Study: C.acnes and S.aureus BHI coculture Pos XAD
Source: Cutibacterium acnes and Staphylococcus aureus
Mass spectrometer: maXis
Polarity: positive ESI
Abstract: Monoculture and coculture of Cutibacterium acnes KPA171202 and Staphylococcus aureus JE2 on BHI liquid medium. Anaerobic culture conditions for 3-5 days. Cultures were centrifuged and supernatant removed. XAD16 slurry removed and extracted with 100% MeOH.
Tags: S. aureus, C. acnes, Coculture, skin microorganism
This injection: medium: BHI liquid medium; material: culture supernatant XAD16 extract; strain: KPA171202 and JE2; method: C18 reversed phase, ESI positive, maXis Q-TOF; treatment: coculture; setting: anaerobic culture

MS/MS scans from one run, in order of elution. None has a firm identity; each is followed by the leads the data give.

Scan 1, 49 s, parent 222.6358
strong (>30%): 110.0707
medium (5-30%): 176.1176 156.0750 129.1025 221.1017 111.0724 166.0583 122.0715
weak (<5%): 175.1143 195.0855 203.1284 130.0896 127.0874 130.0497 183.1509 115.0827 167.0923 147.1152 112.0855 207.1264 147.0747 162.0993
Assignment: No annotation.

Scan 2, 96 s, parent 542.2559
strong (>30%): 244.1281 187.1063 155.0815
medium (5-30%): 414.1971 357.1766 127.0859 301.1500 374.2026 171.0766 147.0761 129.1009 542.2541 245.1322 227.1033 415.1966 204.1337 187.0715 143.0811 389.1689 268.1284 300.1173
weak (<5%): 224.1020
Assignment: Low-mass fragments fit 147.0761 C5H11N2O3+, 143.0811 C6H11N2O2+.

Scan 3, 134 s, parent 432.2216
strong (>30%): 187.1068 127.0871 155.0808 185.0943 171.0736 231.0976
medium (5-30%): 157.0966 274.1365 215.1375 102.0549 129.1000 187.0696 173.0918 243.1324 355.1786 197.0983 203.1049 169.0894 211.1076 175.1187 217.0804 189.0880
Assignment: Low-mass fragments fit 102.0549 C4H8NO2+.

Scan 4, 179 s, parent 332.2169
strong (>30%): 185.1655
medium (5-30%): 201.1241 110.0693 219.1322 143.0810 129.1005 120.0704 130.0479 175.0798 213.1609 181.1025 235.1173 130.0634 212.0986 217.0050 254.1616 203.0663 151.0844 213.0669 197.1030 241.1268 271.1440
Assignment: Composition C15H30N3O5+; not identified further. This scan alone may not settle the call.

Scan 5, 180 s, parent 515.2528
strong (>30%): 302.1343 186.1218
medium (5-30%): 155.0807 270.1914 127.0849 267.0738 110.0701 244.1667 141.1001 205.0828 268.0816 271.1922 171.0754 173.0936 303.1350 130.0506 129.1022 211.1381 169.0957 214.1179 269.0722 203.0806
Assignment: Low-mass fragments fit 171.0754 C7H11N2O3+, 129.1022 C6H13N2O+, 110.0701 C5H8N3+. Often a marker: 110.0701 (histidine immonium); isomers are possible.

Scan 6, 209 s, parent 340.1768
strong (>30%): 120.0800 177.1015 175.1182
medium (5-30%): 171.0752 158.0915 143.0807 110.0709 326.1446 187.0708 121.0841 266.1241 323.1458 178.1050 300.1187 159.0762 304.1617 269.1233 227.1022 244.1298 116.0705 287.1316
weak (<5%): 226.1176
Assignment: Low-mass fragments fit 158.0915 C6H12N3O2+, 143.0807 C6H11N2O2+, 120.0800 C8H10N+, 116.0705 C5H10NO2+, 110.0709 C5H8N3+. Often a marker: 120.0800 (phenylalanine immonium); isomers are possible.

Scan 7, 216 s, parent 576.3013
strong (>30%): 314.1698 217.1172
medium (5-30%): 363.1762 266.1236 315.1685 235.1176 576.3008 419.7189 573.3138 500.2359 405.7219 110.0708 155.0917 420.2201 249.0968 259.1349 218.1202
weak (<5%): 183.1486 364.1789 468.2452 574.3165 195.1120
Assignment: Low-mass fragments fit 155.0917 C6H11N4O+, 110.0708 C5H8N3+.

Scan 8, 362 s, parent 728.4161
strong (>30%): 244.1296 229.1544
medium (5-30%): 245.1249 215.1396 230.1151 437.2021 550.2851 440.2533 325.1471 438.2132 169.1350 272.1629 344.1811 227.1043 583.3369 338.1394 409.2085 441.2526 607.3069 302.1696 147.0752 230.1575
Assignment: Low-mass fragments fit 147.0752 C5H11N2O3+.

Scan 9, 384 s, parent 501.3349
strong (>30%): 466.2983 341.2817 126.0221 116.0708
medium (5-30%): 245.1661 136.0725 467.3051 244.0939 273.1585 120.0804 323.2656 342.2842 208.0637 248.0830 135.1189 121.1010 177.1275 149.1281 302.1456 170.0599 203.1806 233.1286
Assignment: Likely Taurolithocholic acid, CC(CCC(=O)NCCS(=O)(=O)O)C1CCC2C3CCC4CC(O)CCC4(C)C3CCC12C or a close isomer (C26H45NO5S, [M+NH4]+).
Structure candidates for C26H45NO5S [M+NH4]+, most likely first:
- 0.05 Taurolithocholic acid, CC(CCC(=O)NCCS(=O)(=O)O)C1CCC2C3CCC4CC(O)CCC4(C)C3CCC12C
- 0.03 CC(CCC(=O)NCCS(=O)(=O)O)C1CCC2C3C(O)CC4CCCCC4(C)C3CCC12C
- 0.03 CC(CCC(=O)NCCS(=O)(=O)O)C1CCC2C3CCC4CC(O)CCC4(C)C3CC(C)C12
- 0.89 not listed
Annotated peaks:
- 467.3051 = C26H45NO4S+•
- 466.2983 = C26H44NO4S+ (H2O + NH3 lost)
- 341.2817 = C24H37O+
- 273.1585 = C16H21N2O2+
- 245.1661 = C12H25N2OS+
- 233.1286 = C13H17N2O2+
- 208.0637 = C7H14NO4S+
- 177.1275 = C12H17O+
- 170.0599 = C11H8NO+
- 149.1281 = C6H17N2O2+
- 126.0221 = C2H8NO3S+
- 121.1010 = C9H13+
- 120.0804 = C8H10N+
- 116.0708 = C5H10NO2+

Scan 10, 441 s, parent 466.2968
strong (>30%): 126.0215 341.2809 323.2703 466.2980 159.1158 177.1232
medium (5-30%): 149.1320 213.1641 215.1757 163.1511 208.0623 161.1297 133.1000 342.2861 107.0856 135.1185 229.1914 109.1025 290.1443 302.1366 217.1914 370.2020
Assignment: Composition C26H44NO4S+; not identified further. This scan alone may not settle the call.

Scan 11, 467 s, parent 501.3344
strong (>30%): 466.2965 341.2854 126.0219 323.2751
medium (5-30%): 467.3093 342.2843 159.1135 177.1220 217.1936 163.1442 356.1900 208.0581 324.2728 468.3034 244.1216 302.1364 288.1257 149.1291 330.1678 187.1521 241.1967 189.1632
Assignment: Likely Taurolithocholic acid, CC(CCC(=O)NCCS(=O)(=O)O)C1CCC2C3CCC4CC(O)CCC4(C)C3CCC12C or a close isomer (C26H45NO5S, [M+NH4]+).
Structure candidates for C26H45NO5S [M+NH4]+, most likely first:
- 0.26 Taurolithocholic acid, CC(CCC(=O)NCCS(=O)(=O)O)C1CCC2C3CCC4CC(O)CCC4(C)C3CCC12C
- 0.11 CC(CCC(=O)NCCS(=O)(=O)O)C1CCC2C3C(O)CC4CCCCC4(C)C3CCC12C
- 0.07 CC(CCC(=O)NCCS(=O)(=O)O)C1CCC2C3CCC4CC(O)CCC4(C)C3CC(C)C12
- 0.56 not listed
Annotated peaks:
- 466.2965 = C26H44NO4S+ (H2O + NH3 lost)
- 341.2854 = C21H41OS+
- 324.2728 = C20H38NS+
- 323.2751 = C21H39S+
- 288.1257 = C13H22NO4S+
- 241.1967 = C15H29S+
- 217.1936 = C16H25+
- 189.1632 = C14H21+
- 177.1220 = C7H17N2O3+
- 163.1442 = C7H19N2O2+
- 126.0219 = C2H8NO3S+

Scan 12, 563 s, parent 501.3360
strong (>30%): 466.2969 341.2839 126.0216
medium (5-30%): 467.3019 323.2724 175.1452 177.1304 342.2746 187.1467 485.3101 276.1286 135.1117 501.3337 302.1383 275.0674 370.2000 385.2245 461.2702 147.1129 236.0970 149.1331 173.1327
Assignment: [M+NH4]+ of C26H45NO5S; a weak lead is Taurolithocholic acid, CC(CCC(=O)NCCS(=O)(=O)O)C1CCC2C3CCC4CC(O)CCC4(C)C3CCC12C or something close to it. Class: Steroids and steroid derivatives.
Annotated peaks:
- 501.3337 = C26H49N2O5S+ (precursor)
- 466.2969 = C26H44NO4S+ (H2O + NH3 lost)
- 341.2839 = C24H37O+
- 323.2724 = C24H35+
- 275.0674 = C10H15N2O5S+
- 187.1467 = C14H19+
- 177.1304 = C9H21OS+
- 173.1327 = C13H17+
- 147.1129 = C6H15N2O2+
- 135.1117 = C5H15N2O2+
- 126.0216 = C2H8NO3S+

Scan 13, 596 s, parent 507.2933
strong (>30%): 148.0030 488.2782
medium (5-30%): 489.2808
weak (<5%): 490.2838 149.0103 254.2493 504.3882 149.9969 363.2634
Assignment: Tentative formulas, best first: C20H49N2O8P2+ 0.18.

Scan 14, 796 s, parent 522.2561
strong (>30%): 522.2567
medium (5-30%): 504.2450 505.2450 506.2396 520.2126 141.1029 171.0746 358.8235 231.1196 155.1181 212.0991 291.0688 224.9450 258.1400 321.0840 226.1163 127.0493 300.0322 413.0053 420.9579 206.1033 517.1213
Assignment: Mass differences fit H2O to 504.2450. Low-mass fragments fit 155.1181 C8H15N2O+, 127.0493 C5H7N2O2+.
